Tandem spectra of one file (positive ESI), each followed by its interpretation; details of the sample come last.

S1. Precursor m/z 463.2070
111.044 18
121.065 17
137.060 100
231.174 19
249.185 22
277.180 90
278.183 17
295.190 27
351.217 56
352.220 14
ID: No confident match or formula. RT 245 s.

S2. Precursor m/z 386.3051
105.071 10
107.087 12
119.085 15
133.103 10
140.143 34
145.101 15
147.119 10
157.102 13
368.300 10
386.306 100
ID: By mass alone: 157.102 C12H13+, 145.101 C11H13+, 140.143 C9H18N+, 119.085 C9H11+. Candidate ion formulas, none certain: C25H40NO2+, score 0.28. RT 245 s.

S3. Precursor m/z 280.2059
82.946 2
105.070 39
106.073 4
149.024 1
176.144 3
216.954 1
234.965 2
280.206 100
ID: The ion is C20H26N+. A better scan would help confirm this. Confidence 0.95. RT 250 s.

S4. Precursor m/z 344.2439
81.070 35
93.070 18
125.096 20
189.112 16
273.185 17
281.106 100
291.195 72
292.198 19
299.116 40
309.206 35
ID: Precursor loses H2O + NH3 to 309.206. C18H34NO5+; most likely C18H30O5 as [M+NH4]+. No structure assigned. Confidence 0.87. RT 257 s.

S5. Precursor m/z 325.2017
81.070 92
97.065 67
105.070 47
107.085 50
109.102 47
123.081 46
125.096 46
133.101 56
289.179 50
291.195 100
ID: C18H29O5+; most likely C18H28O5 as [M+H]+. No structure assigned. Confidence 0.84. RT 257 s.

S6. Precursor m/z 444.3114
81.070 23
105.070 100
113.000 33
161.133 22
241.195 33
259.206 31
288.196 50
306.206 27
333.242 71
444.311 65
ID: By mass alone: 161.133 C12H17+, 105.070 C8H9+, 81.070 C6H9+. Candidate ion formulas, none certain: C27H42NO4+, score 0.68. RT 258 s.

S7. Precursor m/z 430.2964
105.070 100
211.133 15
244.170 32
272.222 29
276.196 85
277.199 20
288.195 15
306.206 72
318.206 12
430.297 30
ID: By mass alone: 105.070 C8H9+. Candidate ion formulas, none certain: C26H40NO4+, score 0.77. RT 260 s.

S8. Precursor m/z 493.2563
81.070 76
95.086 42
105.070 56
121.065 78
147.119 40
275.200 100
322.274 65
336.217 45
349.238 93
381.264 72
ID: By mass alone: 105.070 C8H9+, 95.086 C7H11+, 81.070 C6H9+. Candidate ion formulas, none certain: C25H37N2O8+, score 0.12. RT 261 s.

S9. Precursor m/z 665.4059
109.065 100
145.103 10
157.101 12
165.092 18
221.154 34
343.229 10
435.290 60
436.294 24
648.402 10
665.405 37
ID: Best ion formula, uncertain: C40H57O8+. Confidence 0.50. RT 267 s.

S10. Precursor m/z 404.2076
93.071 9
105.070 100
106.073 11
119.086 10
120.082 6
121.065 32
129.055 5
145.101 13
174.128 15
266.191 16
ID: Tentatively Prazobind, COc1cc2nc(N3CCN(C(=O)C4=CC5C=CC4CC5)CC3)nc(N)c2cc1OC or a related isomer (C23H27N5O3, [M+H-H2O]+). A better scan would help confirm this. Confidence 0.69. RT 267 s.
Chance of each structure for C23H27N5O3 [M+H-H2O]+: Prazobind, COc1cc2nc(N3CCN(C(=O)C4=CC5C=CC4CC5)CC3)nc(N)c2cc1OC: 27%; something else: 73%

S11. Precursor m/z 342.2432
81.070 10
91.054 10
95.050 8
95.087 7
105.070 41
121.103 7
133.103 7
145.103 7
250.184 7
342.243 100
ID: Best ion formula, uncertain: C22H32NO2+. Confidence 0.86. RT 268 s.

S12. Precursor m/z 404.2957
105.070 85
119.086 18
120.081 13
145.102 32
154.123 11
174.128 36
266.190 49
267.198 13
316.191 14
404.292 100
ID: By mass alone: 174.128 C12H16N+, 145.102 C11H13+, 120.081 C8H10N+, 119.086 C9H11+, 105.070 C8H9+. Commonly read as 120.081 (phenylalanine immonium), though other structures fit. Candidate ion formulas, none certain: C28H38NO+, score 0.72. If right, neutral C28H37NO, [M+H]+. RT 270 s.

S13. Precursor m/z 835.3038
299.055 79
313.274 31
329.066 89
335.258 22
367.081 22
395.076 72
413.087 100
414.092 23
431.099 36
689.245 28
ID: Precursor loses C6H10O4 to 689.245. RT 274 s.

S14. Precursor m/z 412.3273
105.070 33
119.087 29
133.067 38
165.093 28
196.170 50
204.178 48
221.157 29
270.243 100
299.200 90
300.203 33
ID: By mass alone: 105.070 C8H9+. RT 275 s.

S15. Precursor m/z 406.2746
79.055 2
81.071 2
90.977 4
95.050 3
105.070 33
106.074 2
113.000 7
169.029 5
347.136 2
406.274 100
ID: By mass alone: 105.070 C8H9+, 95.050 C6H7O+, 81.071 C6H9+, 79.055 C6H7+. RT 275 s.

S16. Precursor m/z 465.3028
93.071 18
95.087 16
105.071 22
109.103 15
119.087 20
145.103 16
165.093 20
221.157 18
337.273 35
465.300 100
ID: By mass alone: 95.087 C7H11+, 93.071 C7H9+. RT 276 s.

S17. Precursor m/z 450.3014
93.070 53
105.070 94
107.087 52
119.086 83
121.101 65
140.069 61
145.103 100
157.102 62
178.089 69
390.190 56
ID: C29H40NO3+; most likely C29H39NO3 as [M+H]+. No structure assigned. Confidence 0.78. RT 278 s.

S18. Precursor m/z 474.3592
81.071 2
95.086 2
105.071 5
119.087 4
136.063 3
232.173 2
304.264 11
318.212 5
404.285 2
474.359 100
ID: Best ion formula, uncertain: C29H48NO4+. RT 280 s.

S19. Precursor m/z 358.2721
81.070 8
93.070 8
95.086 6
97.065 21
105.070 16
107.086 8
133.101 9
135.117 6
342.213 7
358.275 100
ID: By mass alone: 135.117 C10H15+, 133.101 C10H13+, 107.086 C8H11+, 105.070 C8H9+, 95.086 C7H11+, 93.070 C7H9+, 81.070 C6H9+. RT 282 s.

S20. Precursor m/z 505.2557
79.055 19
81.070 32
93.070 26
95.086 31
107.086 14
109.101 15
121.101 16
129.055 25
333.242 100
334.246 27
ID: A weak lead: LPG 18:4, C24H41O9P, [M+H]+. Confidence 0.50. RT 289 s.

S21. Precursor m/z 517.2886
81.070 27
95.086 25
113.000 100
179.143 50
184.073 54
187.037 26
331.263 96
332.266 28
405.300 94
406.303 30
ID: By mass alone: 95.086 C7H11+, 81.070 C6H9+. RT 297 s.

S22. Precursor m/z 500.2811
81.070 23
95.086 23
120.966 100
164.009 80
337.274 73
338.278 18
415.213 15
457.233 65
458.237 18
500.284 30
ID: By mass alone: 95.086 C7H11+, 81.070 C6H9+. RT 298 s.

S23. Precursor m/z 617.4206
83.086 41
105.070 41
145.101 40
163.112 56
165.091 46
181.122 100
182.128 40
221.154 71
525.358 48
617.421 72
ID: C40H57O5+; most likely C40H56O5 as [M+H]+. No structure assigned. Likely class: Prenol lipids. Confidence 0.79. RT 298 s.

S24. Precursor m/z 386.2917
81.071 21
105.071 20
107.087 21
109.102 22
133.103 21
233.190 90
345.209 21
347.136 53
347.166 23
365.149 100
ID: Best ion formula, uncertain: C21H40NO5+. A better scan would help confirm this. Some main peaks are unassigned, so the spectrum may be mixed. RT 299 s.

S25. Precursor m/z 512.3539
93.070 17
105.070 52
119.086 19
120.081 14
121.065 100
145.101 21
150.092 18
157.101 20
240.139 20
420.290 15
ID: By mass alone: 157.101 C12H13+, 145.101 C11H13+, 120.081 C8H10N+, 119.086 C9H11+, 105.070 C8H9+, 93.070 C7H9+. Candidate ion formulas, none certain: C35H46NO2+, score 0.38. RT 299 s.

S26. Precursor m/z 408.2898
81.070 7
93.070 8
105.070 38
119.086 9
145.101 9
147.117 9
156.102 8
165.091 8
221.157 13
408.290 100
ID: By mass alone: 156.102 C8H14NO2+, 147.117 C11H15+, 145.101 C11H13+, 119.086 C9H11+, 105.070 C8H9+, 93.070 C7H9+, 81.070 C6H9+. RT 300 s.

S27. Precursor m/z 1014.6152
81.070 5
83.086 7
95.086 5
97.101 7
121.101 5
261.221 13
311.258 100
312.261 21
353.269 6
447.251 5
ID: By mass alone: 97.101 C7H13+, 83.086 C6H11+, 81.070 C6H9+. RT 304 s.

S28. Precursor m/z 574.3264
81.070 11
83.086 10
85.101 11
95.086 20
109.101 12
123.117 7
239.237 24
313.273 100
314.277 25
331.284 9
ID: A weak lead: SQMG 16:0, C25H48O11S, [M+NH4]+. Confidence 0.59. RT 306 s.

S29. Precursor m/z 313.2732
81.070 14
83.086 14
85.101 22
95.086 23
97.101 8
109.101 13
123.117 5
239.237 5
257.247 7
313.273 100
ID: Likely the lipid MG 16:0 (C19H38O4, [M+H-H2O]+). Confidence 0.86. RT 308 s.

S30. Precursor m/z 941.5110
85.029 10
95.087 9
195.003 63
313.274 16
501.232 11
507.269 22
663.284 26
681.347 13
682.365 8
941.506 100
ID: By mass alone: 95.087 C7H11+, 85.029 C4H5O2+. RT 309 s.

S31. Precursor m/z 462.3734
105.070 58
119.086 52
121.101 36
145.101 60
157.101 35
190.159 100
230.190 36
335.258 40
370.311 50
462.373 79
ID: By mass alone: 157.101 C12H13+, 145.101 C11H13+, 119.086 C9H11+, 105.070 C8H9+. Candidate ion formulas, none certain: C32H48NO+, score 0.88. If right, neutral C32H47NO, [M+H]+. RT 312 s.

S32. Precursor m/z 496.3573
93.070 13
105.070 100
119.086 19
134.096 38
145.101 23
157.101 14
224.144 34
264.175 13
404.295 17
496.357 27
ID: By mass alone: 157.101 C12H13+, 145.101 C11H13+, 134.096 C9H12N+, 119.086 C9H11+, 105.070 C8H9+, 93.070 C7H9+. Candidate ion formulas, none certain: C35H46NO+, score 0.74. If right, neutral C35H45NO, [M+H]+. RT 312 s.

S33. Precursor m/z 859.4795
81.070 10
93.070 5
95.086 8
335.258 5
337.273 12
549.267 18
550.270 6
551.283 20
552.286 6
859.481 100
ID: By mass alone: 95.086 C7H11+, 93.070 C7H9+, 81.070 C6H9+. RT 316 s.

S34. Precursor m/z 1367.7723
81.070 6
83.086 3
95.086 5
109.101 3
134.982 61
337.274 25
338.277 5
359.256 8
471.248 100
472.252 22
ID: By mass alone: 95.086 C7H11+, 81.070 C6H9+. RT 317 s.

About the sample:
Organism or sample type: Zea mays
MS platform: Q-Exactive
Preparation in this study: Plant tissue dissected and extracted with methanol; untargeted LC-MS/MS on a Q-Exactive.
Sample: extract: methanol; treatment: untreated control; material: corn plant tissue
Project: Corn-Bacillus Interaction V
Repository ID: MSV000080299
